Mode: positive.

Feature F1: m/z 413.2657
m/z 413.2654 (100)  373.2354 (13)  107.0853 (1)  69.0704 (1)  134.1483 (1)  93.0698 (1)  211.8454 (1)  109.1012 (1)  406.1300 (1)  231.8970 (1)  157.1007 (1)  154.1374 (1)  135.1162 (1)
Best ion formula, uncertain: C24H38NaO4+. Estimated probability 0.83. Retention 5.1 min.

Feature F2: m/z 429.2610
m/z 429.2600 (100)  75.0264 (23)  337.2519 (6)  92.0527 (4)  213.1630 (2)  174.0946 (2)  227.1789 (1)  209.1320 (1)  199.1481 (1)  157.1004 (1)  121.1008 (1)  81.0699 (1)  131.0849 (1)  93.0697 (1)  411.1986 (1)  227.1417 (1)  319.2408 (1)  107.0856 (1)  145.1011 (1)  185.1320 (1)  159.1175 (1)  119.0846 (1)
Best ion formula, uncertain: C24H38NaO5+. This scan alone may not settle the call. Retention 5.1 min.

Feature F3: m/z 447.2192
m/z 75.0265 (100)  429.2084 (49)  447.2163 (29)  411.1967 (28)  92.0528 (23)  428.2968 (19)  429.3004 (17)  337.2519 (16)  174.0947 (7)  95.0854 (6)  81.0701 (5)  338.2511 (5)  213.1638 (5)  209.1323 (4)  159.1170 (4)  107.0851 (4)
Losses from the precursor: H2O to 429.2084. By mass alone: 95.0854 C7H11+, 81.0701 C6H9+. Retention 5.1 min.

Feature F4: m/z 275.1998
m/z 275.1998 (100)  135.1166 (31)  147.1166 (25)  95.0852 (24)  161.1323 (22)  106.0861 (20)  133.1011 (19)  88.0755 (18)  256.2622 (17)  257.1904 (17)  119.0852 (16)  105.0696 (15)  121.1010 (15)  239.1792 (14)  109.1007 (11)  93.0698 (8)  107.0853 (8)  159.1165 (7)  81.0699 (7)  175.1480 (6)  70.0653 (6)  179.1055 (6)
Losses from the precursor: H2O to 257.1904, 2 H2O to 239.1792. By mass alone: 147.1166 C11H15+, 135.1166 C10H15+, 95.0852 C7H11+. Retention 5.2 min.

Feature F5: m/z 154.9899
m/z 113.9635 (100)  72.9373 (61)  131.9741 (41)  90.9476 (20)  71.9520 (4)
Reads as inorganic or metal-containing ion. Estimated probability 0.80. Retention 5.2 min.

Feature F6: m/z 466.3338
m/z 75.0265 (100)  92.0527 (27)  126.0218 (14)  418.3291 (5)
Fragments: 126.0218 C2H8NO3S+, 92.0527 C3H10NS+, 75.0265 C3H7S+. [M+H]+ of C27H47NO3S; a weak lead is CSCCNC(=O)CCC(C)C1CCC2C3C(O)CC4CC(O)CCC4(C)C3CCC12C or something close to it. Class: Steroids and steroid derivatives. Estimated probability 0.51. Retention 5.3 min.
Structure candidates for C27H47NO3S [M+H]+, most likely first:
  CSCCNC(=O)CCC(C)C1CCC2C3C(O)CC4CC(O)CCC4(C)C3CCC12C (0.20)
  CSCCNC(=O)CCC(C)C1CCC2C3CCC4CC(O)CCC4(C)C3CC(O)C12C (0.08)
  CSCCNC(=O)CCC(C)C1CCC2C3CC(O)C4CC(O)CCC4(C)C3CCC12C (in silico) (0.05)
  not listed (0.67)

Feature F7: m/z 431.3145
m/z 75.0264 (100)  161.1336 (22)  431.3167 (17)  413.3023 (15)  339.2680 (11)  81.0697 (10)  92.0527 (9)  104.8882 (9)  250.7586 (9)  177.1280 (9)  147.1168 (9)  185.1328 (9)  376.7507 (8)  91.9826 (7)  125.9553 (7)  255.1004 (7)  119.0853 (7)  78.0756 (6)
Composition C27H43O4+; not identified further. This scan alone may not settle the call. Much of the strong signal is not assigned to this ion. Retention 5.3 min.

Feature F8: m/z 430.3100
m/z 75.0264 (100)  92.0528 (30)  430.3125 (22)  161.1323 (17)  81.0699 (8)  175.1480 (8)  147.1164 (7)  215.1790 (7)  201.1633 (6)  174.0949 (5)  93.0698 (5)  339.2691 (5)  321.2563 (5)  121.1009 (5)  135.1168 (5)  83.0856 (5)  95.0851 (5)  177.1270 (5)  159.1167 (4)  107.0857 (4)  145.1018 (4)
By mass alone: 161.1323 C12H17+, 147.1164 C11H15+, 81.0699 C6H9+. Retention 5.3 min.

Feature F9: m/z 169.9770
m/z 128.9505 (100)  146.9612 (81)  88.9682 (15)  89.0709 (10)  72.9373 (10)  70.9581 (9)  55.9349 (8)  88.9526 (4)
Reads as inorganic or metal-containing ion. Estimated probability 0.80. Retention 5.4 min.

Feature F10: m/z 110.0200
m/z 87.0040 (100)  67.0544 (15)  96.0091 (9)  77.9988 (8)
Likely magnesium adduct ion: MgC2H4N3O+. This scan alone may not settle the call. Estimated probability 0.90. Retention 5.4 min.

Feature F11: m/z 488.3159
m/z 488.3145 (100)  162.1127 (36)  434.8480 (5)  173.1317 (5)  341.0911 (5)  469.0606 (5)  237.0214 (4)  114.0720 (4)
[M+Na]+ of C27H47NO3S; a weak lead is CSCCNC(=O)CCC(C)C1CCC2C3C(O)CC4CC(O)CCC4(C)C3CCC12C or something close to it. Class: Steroids and steroid derivatives. Another ion of the same compound would help confirm this. Estimated probability 0.50. Retention 5.5 min.

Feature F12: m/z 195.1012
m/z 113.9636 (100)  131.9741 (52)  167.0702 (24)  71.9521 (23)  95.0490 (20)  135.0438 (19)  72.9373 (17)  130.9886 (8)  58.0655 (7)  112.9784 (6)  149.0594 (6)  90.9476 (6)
Losses from the precursor: C2H4 to 167.0702. Fragment formulas: 167.0702 C9H11O3+, 149.0594 C9H9O2+, 135.0438 C8H7O2+, 95.0490 C6H7O+. Ion C11H15O3+, likely [M+H]+ of C11H14O3; structure open. Much of the strong signal is not assigned to this ion. Retention 5.5 min.

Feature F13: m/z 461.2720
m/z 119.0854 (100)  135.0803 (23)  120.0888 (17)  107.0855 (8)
By mass alone: 135.0803 C9H11O+, 119.0854 C9H11+, 107.0855 C8H11+. Retention 5.6 min.

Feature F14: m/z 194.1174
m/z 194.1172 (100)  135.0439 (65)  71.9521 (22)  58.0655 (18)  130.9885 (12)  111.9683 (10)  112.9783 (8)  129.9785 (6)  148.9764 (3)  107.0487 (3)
Losses from the precursor: C3H9N to 135.0439. Ion C11H16NO2+, likely [M]+ of C11H16NO2; structure open. Estimated probability 0.81. Retention 5.6 min.
Structure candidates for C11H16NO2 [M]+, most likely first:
  (4-carboxyphenyl)methyl-trimethylazanium, C[N+](C)(C)Cc1ccc(C(=O)O)cc1 (0.48)
  (3-carboxyphenyl)methyl-trimethylazanium, C[N+](C)(C)Cc1cccc(C(=O)O)c1 (0.03)
  not listed (0.49)

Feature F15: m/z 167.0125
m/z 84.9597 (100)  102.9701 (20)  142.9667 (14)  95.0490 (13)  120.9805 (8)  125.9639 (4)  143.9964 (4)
Reads as inorganic or metal-containing ion. Estimated probability 0.80. Retention 5.6 min.

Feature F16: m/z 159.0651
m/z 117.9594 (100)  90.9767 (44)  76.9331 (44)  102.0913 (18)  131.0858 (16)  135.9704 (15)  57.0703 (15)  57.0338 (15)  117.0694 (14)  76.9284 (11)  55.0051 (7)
Reads as inorganic or metal-containing ion. This scan alone may not settle the call. Estimated probability 0.78. Retention 5.7 min.

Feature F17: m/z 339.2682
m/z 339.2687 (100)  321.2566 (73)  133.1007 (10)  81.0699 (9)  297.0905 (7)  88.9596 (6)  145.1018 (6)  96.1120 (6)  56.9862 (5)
Losses from the precursor: H2O to 321.2566. Fragment formulas: 321.2566 C24H33+, 133.1007 C10H13+. Best ion formula, uncertain: C24H35O+. Estimated probability 0.86. Retention 5.7 min.
Structure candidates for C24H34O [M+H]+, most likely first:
  CC12CCC3C(CCC4CC(=C5C=CC=C5)CCC43C)C1CCC2O (0.26)
  C=C1CC2(CC)C(CCC23OC(C)C3=C)C2CCC3C=CCCC3C12 (0.07)
  Cc1ccc2c(c1)CCC1C3CCC4(C)CCC(O)CC34CCC21C (0.06)
  not listed (0.61)

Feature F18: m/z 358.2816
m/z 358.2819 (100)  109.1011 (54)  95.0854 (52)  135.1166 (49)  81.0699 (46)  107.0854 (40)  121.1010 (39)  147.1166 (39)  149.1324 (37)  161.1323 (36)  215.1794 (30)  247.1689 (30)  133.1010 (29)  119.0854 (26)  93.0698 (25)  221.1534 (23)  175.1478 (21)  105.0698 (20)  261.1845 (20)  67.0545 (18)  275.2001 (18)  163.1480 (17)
By mass alone: 135.1166 C10H15+, 109.1011 C8H13+, 95.0854 C7H11+. Retention 5.7 min.

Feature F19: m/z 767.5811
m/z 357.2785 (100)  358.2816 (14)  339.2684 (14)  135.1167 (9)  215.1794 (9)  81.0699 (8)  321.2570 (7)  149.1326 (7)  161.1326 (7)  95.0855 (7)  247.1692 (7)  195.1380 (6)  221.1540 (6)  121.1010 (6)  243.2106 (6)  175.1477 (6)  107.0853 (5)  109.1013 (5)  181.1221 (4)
[M+H]+ of C48H78O7; a weak lead is CC(CCC(=O)OC1CCC2(C)C(CCC3C2CC(O)C2(C)C(C(C)CCC(=O)O)CCC32)C1)C1CCC2C3CCC4CC(O)CCC4(C)C3CC(O)C12C or something close to it. Class: Steroids and steroid derivatives. Estimated probability 0.51. Retention 5.8 min.

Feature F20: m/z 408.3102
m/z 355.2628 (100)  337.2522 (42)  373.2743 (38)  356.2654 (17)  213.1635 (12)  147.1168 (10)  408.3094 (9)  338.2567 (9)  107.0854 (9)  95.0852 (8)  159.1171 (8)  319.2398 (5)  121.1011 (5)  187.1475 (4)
Losses from the precursor: H2O + NH3 to 373.2743. [M+NH4]+ of C24H38O4; a weak lead is 7alpha-hydroxy-3-oxo-5beta-cholan-24-oate, CC(CCC(=O)O)C1CCC2C3C(O)CC4CC(=O)CCC4(C)C3CCC12C or something close to it. Class: Steroids and steroid derivatives. Estimated probability 0.67. Retention 5.8 min.
Structure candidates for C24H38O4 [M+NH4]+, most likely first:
  Apocholic acid, CC(CCC(=O)O)C1CCC2=C3CCC4CC(O)CCC4(C)C3CC(O)C21C (0.30)
  7alpha-hydroxy-3-oxo-5beta-cholan-24-oate, CC(CCC(=O)O)C1CCC2C3C(O)CC4CC(=O)CCC4(C)C3CCC12C (0.12)
  not listed (0.58)

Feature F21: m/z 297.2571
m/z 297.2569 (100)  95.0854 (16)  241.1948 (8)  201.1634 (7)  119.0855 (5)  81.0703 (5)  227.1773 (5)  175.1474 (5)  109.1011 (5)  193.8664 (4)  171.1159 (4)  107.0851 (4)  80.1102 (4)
Losses from the precursor: C4H8 to 241.1948. Fragments: 241.1948 C18H25+, 201.1634 C15H21+, 175.1474 C13H19+, 119.0855 C9H11+, 95.0854 C7H11+, 81.0703 C6H9+. Best ion formula, uncertain: C22H33+. Estimated probability 0.77. Retention 5.8 min.

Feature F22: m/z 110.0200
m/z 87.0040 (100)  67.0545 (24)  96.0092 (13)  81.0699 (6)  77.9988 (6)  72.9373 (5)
No annotation. Retention 5.8 min.

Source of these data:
Organism: Rattus
Mass spectrometer: Q Exactive
Preparation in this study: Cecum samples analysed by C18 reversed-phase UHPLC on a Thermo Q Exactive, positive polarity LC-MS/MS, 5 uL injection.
Material: cecum
Method: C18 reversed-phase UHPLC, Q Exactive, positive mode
Data set: SEED - Rat Cecum
